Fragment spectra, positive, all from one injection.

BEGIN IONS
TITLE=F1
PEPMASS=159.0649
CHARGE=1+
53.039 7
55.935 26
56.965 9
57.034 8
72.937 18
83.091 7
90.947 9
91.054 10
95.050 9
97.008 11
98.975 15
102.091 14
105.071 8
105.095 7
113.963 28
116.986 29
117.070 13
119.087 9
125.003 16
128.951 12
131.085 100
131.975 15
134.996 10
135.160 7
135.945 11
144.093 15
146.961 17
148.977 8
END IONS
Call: Best ion formula, uncertain: C7H11O4+. This spectrum alone may not be enough to confirm it. Elutes at 1.6 min.

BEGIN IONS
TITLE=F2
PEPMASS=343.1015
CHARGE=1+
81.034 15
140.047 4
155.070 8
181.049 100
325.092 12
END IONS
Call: Tentatively COc1cc(C(=O)OCC2OC(O)C(O)C(O)C2O)cc(OC)c1O or a related isomer (C15H20O10, [M+H-H2O]+). Likely class: Tannins. Elutes at 1.6 min.
Assigned peaks: 325.092 = C15H17O8+ (H2O lost); 181.049 = C9H9O4+ (C6H10O5 lost); 155.070 = C8H11O3+ (C7H8O6 lost); 81.034 = C5H5O+
Chance of each structure for C15H20O10 [M+H-H2O]+: COc1cc(C(=O)OCC2OC(O)C(O)C(O)C2O)cc(OC)c1O 0.59; Benzoic acid + 1O, 2MeO, O-Hex, COc1cc(C(=O)OC2OC(CO)C(O)C(O)C2O)cc(OC)c1O 0.05; none of these 0.36

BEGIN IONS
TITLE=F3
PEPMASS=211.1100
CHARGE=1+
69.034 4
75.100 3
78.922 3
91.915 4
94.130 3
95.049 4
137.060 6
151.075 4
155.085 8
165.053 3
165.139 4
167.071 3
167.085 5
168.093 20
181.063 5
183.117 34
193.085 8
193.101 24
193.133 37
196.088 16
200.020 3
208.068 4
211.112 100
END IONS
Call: Likely formula C15H14O ([M+H]+, ion C15H15O+). Elutes at 1.6 min.
Assigned peaks: 211.112 = C15H15O+ (precursor); 196.088 = C14H12O+•; 193.101 = C15H13+ (H2O lost); 183.117 = C14H15+ (CO lost); 168.093 = C13H12+•; 167.085 = C13H11+ (C2H4O lost); 155.085 = C12H11+ (C3H4O lost); 95.049 = C6H7O+ (C9H8 lost); 69.034 = C4H5O+ (C11H10 lost)

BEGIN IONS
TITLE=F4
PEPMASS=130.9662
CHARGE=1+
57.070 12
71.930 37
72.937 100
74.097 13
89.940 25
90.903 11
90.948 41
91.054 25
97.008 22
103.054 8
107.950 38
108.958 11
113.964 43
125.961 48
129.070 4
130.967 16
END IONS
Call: Likely inorganic or metal-containing ion. Elutes at 1.6 min.

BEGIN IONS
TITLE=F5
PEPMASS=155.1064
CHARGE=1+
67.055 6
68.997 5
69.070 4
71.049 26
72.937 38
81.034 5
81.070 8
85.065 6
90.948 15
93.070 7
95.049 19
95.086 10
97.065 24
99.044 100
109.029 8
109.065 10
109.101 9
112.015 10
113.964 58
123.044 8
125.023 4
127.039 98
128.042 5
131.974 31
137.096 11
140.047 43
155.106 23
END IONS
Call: Likely formula C9H14O2 ([M+H]+, ion C9H15O2+). Some main peaks are unassigned, so the spectrum may be mixed. Elutes at 1.7 min.

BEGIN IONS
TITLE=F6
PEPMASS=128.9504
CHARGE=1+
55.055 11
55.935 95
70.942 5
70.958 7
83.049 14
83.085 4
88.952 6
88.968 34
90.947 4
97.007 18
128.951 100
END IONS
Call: Likely inorganic or metal-containing ion. This scan alone may not settle the call. Elutes at 1.8 min.

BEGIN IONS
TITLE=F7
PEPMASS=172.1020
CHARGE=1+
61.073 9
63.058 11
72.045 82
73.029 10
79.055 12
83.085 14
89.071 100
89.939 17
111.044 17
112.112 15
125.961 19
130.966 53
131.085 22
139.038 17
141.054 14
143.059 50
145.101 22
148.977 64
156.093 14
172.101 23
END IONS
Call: Small ions: 112.112 C7H14N+. Elutes at 1.8 min.

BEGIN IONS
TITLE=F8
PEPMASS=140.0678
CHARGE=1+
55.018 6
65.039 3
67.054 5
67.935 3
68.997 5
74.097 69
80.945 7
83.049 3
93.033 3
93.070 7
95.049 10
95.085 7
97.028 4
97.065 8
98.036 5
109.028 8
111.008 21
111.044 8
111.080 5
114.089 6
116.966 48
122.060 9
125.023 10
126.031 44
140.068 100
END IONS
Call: Best ion formula, uncertain: C5H11NNaO2+. This spectrum alone may not be enough to confirm it. Some main peaks are unassigned, so the spectrum may be mixed. Elutes at 1.8 min.

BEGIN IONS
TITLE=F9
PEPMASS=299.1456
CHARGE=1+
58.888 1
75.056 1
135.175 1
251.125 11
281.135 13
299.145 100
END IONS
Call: Likely formula C13H24O6 ([M+Na]+, ion C13H24NaO6+). This scan alone may not settle the call. Elutes at 1.8 min.
Assigned peaks: 299.145 = C13H24NaO6+ (precursor); 281.135 = C13H22NaO5+ (H2O lost); 251.125 = C12H20NaO4+ (CH4O2 lost)

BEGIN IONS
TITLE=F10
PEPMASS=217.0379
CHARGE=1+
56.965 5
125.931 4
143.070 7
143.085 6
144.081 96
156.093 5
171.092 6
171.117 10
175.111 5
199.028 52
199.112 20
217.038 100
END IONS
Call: Precursor loses H2O to 199.028. Elutes at 1.9 min.

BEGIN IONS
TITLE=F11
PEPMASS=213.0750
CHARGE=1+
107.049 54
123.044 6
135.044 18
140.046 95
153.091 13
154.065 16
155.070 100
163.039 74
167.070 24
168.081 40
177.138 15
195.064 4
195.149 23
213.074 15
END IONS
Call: Likely Danielone, COc1cc(C(=O)CO)cc(OC)c1O (C10H12O5, [M+H]+). Likely class: Organooxygen compounds. Elutes at 1.9 min.
Assigned peaks: 213.074 = C10H13O5+ (precursor); 195.064 = C10H11O4+ (H2O lost); 167.070 = C9H11O3+ (CH2O2 lost); 163.039 = C9H7O3+ (CH6O2 lost); 155.070 = C8H11O3+ (C2H2O2 lost); 140.046 = C7H8O3+•; 135.044 = C8H7O2+ methylenedioxybenzyl or methoxybenzoyl; 123.044 = C7H7O2+ (C3H6O3 lost); 107.049 = C7H7O+ (C3H6O4 lost)
Chance of each structure for C10H12O5 [M+H]+: Danielone, COc1cc(C(=O)CO)cc(OC)c1O 0.73; none of these 0.27

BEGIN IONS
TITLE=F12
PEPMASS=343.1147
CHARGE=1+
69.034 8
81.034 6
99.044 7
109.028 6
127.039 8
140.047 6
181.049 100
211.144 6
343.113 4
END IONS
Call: Candidate ion formulas, none certain: C17H20NaO6+ (86% of fragment height); C14H24KO7+ (86% of fragment height). Top candidate: [M+Na]+ of C17H20O6. Under C17H20NaO6+: assigned ions: 181.049 C9H9O4+, 127.039 C6H7O3+, 109.028 C6H5O2+, 99.044 C5H7O2+, 81.034 C5H5O+, 69.034 C4H5O+. Elutes at 1.9 min.

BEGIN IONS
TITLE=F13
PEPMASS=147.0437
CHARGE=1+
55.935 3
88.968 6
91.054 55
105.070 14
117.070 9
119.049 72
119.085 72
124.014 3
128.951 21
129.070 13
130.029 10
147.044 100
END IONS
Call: The ion is C9H7O2+. Possibly formed in the source. Elutes at 1.9 min.

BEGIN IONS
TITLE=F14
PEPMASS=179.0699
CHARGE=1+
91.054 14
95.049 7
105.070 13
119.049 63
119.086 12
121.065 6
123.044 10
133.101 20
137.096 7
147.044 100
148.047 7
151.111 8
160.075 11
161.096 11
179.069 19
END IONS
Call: Tentatively Methyl 4-hydroxycinnamate, COC(=O)C=Cc1ccc(O)cc1 or a related isomer (C10H10O3, [M+H]+). Elutes at 1.9 min.
Assigned peaks: 179.069 = C10H11O3+ (precursor); 147.044 = C9H7O2+ (CH4O lost); 123.044 = C7H7O2+ (C3H4O lost); 121.065 = C8H9O+ (C2H2O2 lost); 119.049 = C8H7O+ (C2H4O2 lost); 105.070 = C8H9+ (C2H2O3 lost); 95.049 = C6H7O+ (C4H4O2 lost); 91.054 = C7H7+ (C3H4O3 lost)
Chance of each structure for C10H10O3 [M+H]+: Methyl 4-hydroxycinnamate, COC(=O)C=Cc1ccc(O)cc1 0.39; Coniferyl aldehyde, COc1cc(C=CC=O)ccc1O 0.07; none of these 0.54

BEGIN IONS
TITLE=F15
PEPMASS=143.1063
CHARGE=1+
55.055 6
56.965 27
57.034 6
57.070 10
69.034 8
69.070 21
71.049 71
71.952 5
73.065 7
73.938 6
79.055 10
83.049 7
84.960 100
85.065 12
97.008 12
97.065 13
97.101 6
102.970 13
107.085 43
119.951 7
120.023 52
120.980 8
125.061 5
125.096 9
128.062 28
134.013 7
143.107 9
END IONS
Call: The ion is C8H15O2+. Some main peaks are unassigned, so the spectrum may be mixed. Elutes at 1.9 min.

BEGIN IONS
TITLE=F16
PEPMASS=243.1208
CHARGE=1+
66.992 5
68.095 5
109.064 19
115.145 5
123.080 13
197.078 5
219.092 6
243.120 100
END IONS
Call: Small ions: 109.064 C7H9O+. Elutes at 1.9 min.

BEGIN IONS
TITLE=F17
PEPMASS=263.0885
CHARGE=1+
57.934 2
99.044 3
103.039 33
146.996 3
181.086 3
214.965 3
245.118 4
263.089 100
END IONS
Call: Candidate ion formulas, none certain: C12H16NaO5+ (57% of fragment height). Small ions: 103.039 C4H7O3+, 99.044 C5H7O2+. Elutes at 1.9 min.

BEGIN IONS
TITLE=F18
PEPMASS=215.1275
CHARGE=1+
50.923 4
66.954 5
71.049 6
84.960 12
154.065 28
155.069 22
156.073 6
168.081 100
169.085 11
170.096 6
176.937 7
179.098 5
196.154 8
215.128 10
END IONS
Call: Small ions: 170.096 C12H12N+, 71.049 C4H7O+. Elutes at 2.0 min.

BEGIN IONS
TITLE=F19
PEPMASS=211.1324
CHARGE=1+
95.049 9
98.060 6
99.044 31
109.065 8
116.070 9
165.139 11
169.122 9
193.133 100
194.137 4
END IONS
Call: Best ion formula, uncertain: C12H19O3+. Elutes at 2.0 min.

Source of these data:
Sample origin: Homo sapiens
Acquired on: Q Exactive
Sample metadata: time: visit 1; treatment: sleep restriction/sleep loss; method: C18 reverse phase, positive mode, Q Exactive; extract: ethanol-water (9:1); material: stool
Project: ONR Primary - Stool
Tags: metabolomics, GNPS, Humans, Sleep
